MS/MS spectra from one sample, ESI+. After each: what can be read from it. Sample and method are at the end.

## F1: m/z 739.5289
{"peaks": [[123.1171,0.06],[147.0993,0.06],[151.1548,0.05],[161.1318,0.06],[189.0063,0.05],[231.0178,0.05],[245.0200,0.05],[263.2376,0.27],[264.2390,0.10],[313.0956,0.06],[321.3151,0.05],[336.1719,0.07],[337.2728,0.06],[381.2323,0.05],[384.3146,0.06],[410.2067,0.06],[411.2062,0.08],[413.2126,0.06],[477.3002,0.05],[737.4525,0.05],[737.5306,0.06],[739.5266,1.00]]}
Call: By mass alone: 161.1318 C12H17+, 123.1171 C9H15+. Formula: undetermined. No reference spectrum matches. RT 7.8 min.

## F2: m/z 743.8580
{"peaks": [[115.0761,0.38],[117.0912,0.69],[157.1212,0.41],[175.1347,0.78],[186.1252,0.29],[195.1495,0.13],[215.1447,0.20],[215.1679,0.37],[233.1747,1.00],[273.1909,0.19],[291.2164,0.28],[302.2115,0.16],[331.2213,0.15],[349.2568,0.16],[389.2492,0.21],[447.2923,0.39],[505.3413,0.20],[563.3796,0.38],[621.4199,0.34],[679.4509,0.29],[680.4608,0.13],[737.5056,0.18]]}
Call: By mass alone: 117.0912 C6H13O2+. Formula: undetermined. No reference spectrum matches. RT 10.6 min.

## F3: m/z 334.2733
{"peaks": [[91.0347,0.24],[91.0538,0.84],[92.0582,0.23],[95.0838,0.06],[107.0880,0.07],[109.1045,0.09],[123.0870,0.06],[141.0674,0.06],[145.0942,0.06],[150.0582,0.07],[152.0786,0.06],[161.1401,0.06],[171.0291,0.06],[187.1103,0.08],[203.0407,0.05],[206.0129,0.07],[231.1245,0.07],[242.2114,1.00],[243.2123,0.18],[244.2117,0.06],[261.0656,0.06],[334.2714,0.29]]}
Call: By mass alone: 91.0538 C7H7+. Candidate ion formulas, none certain: C21H36NO2+ (score 0.26, explains 30%). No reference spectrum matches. RT 5.2 min.

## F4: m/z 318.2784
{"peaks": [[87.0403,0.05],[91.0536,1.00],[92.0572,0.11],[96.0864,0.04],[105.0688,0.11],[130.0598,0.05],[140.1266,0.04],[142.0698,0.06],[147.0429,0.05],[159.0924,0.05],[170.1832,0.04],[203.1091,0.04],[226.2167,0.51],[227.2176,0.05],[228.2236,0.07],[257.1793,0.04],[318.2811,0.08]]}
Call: By mass alone: 91.0536 C7H7+. Candidate ion formulas, none certain: C21H36NO+ (score 0.49, explains 34%). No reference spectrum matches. RT 5.4 min.

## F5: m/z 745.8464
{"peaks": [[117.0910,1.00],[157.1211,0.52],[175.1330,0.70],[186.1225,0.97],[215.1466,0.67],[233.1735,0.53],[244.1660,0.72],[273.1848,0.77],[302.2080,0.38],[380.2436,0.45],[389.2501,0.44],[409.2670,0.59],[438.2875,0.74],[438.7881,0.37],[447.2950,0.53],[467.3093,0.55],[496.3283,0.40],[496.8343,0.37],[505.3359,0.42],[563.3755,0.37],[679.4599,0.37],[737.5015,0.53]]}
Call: By mass alone: 117.0910 C6H13O2+. Formula: undetermined. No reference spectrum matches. RT 10.7 min.

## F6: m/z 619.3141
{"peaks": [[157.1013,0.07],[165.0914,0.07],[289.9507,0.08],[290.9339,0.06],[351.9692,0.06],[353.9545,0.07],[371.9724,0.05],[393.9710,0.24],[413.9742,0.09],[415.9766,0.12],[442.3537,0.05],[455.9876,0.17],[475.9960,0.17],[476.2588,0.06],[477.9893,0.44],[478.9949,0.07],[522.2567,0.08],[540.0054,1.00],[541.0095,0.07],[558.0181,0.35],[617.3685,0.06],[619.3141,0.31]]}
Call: By mass alone: 165.0914 C10H13O2+, 157.1013 C12H13+. Formula: undetermined. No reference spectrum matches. RT 5.4 min.

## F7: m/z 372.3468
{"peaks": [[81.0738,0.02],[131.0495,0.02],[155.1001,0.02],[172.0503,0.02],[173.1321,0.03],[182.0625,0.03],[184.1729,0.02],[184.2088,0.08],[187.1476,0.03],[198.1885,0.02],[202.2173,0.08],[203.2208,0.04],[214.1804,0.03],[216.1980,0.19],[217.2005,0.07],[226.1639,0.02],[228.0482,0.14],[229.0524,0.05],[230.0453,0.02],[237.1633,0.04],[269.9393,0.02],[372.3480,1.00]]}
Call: Ion formula probably C22H46NO3+. This scan alone may not settle the call. RT 5.0 min.

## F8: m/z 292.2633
{"peaks": [[81.0405,0.05],[84.0830,0.06],[91.0542,1.00,"C7H7+"],[92.0551,0.10],[119.0859,0.06,"C9H11+"],[120.0846,0.07],[122.0844,0.05],[130.0681,0.07],[132.0713,0.08],[134.0659,0.06],[135.0760,0.06],[151.0754,0.08],[151.1113,0.09,"C10H15O+"],[158.0986,0.06],[163.1192,0.07],[168.0715,0.06],[188.0942,0.06],[200.2003,0.22,"C12H26NO+ loss of C7H8"],[201.1971,0.07],[208.0569,0.05],[218.0758,0.05],[268.0579,0.06]]}
Call: Ion C19H34NO+, likely [M+H]+ of C19H33NO; structure open. (p = 0.84). RT 4.6 min.

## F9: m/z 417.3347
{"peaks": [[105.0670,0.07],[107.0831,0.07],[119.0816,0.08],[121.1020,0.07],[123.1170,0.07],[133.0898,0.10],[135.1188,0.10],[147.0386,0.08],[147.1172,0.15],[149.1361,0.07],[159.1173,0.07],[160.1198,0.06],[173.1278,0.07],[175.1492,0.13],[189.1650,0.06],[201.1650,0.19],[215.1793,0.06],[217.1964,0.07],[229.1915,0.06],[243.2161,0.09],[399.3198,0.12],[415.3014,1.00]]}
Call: Ion formula probably C27H45O3+. Some main peaks are unassigned, so the spectrum may be mixed. RT 7.1 min.

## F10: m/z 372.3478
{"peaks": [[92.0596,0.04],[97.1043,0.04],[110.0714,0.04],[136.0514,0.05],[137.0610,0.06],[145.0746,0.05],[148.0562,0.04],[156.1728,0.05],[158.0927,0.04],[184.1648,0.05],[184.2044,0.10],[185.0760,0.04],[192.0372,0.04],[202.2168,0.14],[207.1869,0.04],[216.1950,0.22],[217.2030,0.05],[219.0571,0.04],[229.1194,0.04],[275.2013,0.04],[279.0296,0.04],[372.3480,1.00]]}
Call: Ion formula probably C22H46NO3+. RT 4.5 min.

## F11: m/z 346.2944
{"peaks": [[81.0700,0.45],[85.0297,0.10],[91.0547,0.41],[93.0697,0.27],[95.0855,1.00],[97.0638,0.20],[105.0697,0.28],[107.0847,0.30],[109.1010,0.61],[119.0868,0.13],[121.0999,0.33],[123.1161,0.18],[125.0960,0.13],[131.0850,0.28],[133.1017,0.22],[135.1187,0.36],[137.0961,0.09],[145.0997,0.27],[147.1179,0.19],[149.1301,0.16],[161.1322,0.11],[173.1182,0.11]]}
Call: By mass alone: 137.0961 C9H13O+, 131.0850 C10H11+, 125.0960 C8H13O+, 123.1161 C9H15+, 109.1010 C8H13+, 107.0847 C8H11+, 105.0697 C8H9+, 95.0855 C7H11+, 93.0697 C7H9+, 91.0547 C7H7+, 81.0700 C6H9+. Candidate ion formulas, none certain: C19H40NO4+ (score 0.28, explains 61%). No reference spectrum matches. RT 6.6 min.

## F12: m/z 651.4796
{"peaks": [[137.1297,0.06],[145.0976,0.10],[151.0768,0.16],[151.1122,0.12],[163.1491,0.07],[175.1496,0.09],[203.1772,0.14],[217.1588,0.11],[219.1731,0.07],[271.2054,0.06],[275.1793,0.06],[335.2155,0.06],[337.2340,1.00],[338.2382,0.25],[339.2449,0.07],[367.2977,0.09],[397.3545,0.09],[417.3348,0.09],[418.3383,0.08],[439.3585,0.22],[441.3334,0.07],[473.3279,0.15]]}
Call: By mass alone: 151.1122 C10H15O+. Formula: undetermined. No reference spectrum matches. RT 5.8 min.

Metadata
Organism: Mus musculus
Acquired on: maXis
Study design: Mouse fecal samples were collected longitudinally before and after antibiotic treatment, with mice gavaged with different bile acids. The design follows each mouse over time: pre-antibiotic, during treatment, and recovery.
Preparation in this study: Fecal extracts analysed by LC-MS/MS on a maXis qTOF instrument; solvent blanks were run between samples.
Method: maXis qTOF, LC-MS/MS
Material: feces
Treatment: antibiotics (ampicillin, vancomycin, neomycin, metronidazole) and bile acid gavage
Time: 24 hours
Study: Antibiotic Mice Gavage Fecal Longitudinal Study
